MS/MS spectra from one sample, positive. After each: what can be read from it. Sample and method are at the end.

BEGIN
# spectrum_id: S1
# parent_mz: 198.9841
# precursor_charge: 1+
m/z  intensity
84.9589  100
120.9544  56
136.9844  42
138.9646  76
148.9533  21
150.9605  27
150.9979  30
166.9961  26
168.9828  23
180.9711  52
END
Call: Likely inorganic or metal-containing ion. This scan alone may not settle the call. tR 1119 s.

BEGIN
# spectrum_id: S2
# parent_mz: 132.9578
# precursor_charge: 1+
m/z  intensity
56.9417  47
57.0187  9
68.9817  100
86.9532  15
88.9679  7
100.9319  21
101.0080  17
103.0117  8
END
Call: Likely inorganic or metal-containing ion. tR 1108 s.

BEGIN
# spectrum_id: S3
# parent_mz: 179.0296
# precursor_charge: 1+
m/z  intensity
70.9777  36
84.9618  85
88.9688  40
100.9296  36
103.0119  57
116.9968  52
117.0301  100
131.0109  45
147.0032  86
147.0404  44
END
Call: Ion formula probably C4H7N2O6+. Much of the strong signal is not assigned to this ion. tR 1118 s.

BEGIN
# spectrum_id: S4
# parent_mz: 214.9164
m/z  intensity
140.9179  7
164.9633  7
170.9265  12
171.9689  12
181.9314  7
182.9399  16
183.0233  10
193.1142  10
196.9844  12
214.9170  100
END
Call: Likely inorganic or metal-containing ion. This scan alone may not settle the call. tR 1113 s.

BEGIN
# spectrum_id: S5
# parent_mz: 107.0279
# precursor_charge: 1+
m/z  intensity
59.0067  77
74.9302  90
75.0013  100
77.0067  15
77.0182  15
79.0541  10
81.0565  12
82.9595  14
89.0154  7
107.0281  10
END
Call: Precursor loses CH2O to 77.0182, CH4O to 75.0013. No formula scored well. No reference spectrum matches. tR 1085 s.

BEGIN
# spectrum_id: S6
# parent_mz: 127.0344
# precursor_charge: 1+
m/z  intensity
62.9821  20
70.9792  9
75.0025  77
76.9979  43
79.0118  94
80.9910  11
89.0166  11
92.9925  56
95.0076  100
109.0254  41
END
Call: Reads as magnesium adduct ion (MgC3H7N2O2+). tR 1115 s.

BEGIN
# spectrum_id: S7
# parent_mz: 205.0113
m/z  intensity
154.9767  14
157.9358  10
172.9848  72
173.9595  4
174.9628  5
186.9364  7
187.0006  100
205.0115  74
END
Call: Precursor loses H2O to 187.0006, CH4O to 172.9848. No formula scored well. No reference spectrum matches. tR 1100 s.

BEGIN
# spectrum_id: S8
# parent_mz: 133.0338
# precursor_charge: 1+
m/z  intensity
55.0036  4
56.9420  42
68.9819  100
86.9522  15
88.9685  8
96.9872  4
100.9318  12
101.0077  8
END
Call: Reads as magnesium adduct ion (MgC3H9O4+). tR 1113 s.

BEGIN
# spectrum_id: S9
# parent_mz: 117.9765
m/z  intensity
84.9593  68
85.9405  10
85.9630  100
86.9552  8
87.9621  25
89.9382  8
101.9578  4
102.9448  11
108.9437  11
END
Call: Likely inorganic or metal-containing ion. tR 1116 s.

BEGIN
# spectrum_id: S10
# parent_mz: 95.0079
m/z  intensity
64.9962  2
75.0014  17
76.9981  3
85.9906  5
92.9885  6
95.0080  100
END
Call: Precursor loses H2O to 76.9981, HF to 75.0014, CH2O to 64.9962. No formula scored well. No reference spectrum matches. tR 1086 s.

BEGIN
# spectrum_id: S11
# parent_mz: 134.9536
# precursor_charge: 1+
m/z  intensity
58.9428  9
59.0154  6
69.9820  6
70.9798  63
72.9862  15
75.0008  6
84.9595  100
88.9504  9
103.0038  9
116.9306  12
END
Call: Likely inorganic or metal-containing ion. tR 1113 s.

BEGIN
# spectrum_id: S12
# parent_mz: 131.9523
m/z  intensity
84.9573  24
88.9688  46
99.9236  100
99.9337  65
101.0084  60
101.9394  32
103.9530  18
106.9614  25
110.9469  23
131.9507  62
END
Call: Likely inorganic or metal-containing ion. This scan alone may not settle the call. tR 1095 s.

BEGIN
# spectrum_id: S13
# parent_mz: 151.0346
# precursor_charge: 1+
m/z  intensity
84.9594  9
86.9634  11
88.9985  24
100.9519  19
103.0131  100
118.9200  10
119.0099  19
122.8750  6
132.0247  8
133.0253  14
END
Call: Ranked ion formulas (unconfirmed): C3H7N2O5+, score 0.40. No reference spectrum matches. tR 1117 s.

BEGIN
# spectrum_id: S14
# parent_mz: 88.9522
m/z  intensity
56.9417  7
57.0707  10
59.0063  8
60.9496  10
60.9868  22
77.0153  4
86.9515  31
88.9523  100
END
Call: Likely inorganic or metal-containing ion. tR 1094 s.

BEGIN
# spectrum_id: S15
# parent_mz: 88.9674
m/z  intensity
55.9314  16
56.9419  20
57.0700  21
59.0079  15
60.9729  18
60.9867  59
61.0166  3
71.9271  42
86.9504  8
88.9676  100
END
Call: Likely inorganic or metal-containing ion. tR 1086 s.

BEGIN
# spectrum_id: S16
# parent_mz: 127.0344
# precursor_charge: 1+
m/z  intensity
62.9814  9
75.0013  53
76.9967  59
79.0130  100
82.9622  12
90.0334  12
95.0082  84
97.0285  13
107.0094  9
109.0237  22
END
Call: Reads as magnesium adduct ion (MgC3H7N2O2+). tR 1085 s.

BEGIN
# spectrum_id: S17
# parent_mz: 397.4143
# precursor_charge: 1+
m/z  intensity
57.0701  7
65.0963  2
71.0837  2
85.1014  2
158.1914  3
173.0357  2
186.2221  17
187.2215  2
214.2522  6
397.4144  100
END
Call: Ion formula probably C25H53N2O+. This scan alone may not settle the call. tR 1084 s.

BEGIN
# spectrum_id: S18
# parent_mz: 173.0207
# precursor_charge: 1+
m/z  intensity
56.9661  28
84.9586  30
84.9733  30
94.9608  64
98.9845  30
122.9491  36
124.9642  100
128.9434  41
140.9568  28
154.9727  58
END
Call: Ion formula probably C3H10O6P+. Much of the strong signal is not assigned to this ion. tR 1093 s.

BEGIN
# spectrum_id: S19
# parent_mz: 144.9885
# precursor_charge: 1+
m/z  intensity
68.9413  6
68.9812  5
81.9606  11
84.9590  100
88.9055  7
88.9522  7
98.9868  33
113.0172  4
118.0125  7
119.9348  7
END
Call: Likely inorganic or metal-containing ion. tR 1113 s.

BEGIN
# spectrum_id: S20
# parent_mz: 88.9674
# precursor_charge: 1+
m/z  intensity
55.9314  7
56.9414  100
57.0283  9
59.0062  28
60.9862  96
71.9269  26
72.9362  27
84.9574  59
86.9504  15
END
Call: Likely inorganic or metal-containing ion. tR 1118 s.

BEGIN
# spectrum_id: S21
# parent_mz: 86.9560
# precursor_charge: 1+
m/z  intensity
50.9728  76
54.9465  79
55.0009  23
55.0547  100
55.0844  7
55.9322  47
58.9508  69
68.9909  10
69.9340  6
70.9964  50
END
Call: Likely inorganic or metal-containing ion. This scan alone may not settle the call. tR 1094 s.

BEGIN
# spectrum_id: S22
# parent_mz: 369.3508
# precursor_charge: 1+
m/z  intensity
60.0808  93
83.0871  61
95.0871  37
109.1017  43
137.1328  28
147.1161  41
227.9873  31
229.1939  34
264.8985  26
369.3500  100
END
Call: Ion formula probably C27H45+. This scan alone may not settle the call. Much of the strong signal is not assigned to this ion. tR 1084 s.

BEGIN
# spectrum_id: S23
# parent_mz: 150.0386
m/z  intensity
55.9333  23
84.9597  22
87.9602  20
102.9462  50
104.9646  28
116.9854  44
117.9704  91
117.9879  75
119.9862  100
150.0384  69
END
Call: No formula scored well. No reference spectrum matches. tR 1104 s.

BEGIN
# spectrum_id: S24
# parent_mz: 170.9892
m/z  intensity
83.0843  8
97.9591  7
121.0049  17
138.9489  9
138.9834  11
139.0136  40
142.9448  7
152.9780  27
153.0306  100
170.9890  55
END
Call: Reads as calcium adduct ion (CaC4H7N2OS+). tR 1100 s.

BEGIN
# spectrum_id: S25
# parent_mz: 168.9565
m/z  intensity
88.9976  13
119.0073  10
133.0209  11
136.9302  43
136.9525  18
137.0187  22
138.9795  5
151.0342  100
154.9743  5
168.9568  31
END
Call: Likely inorganic or metal-containing ion. This scan alone may not settle the call. tR 1106 s.

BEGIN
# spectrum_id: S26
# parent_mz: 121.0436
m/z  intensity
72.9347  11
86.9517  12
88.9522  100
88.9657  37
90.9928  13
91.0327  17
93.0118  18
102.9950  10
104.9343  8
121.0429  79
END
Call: Precursor loses C2H4 to 93.0118, CH2O to 91.0327. No formula scored well. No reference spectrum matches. tR 1100 s.

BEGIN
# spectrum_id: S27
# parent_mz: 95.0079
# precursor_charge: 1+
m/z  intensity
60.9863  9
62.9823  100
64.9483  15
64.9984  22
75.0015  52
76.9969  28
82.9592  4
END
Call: Precursor loses H2O to 76.9969, HF to 75.0015, CH2O to 64.9984, CH4O to 62.9823. No formula scored well. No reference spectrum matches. tR 1119 s.

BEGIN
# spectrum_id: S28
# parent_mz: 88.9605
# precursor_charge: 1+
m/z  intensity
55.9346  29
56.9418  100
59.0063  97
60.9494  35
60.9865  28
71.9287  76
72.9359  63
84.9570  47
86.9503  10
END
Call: Likely inorganic or metal-containing ion. tR 1084 s.

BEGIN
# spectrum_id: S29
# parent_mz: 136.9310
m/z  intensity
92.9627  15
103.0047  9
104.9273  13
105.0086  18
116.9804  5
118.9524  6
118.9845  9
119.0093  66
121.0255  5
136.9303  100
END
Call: Likely inorganic or metal-containing ion. This scan alone may not settle the call. tR 1110 s.

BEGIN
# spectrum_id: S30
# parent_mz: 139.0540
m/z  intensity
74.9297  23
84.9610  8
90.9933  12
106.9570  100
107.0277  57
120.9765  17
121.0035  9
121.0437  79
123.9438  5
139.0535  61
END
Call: Precursor loses H2O to 121.0437, CH4O to 107.0277. No formula scored well. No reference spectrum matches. tR 1096 s.

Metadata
Source: Mus musculus
MS platform: 6545 Q-TOF LC/MS
Health: ARDS model
Latitude and longitude as deposited: 40.00 N, 83.02 W
Extract: chloroform-methanol-water (1:3:1)
Treatment: sham (no EV treatment)
Material: bronchoalveolar lavage fluid
Data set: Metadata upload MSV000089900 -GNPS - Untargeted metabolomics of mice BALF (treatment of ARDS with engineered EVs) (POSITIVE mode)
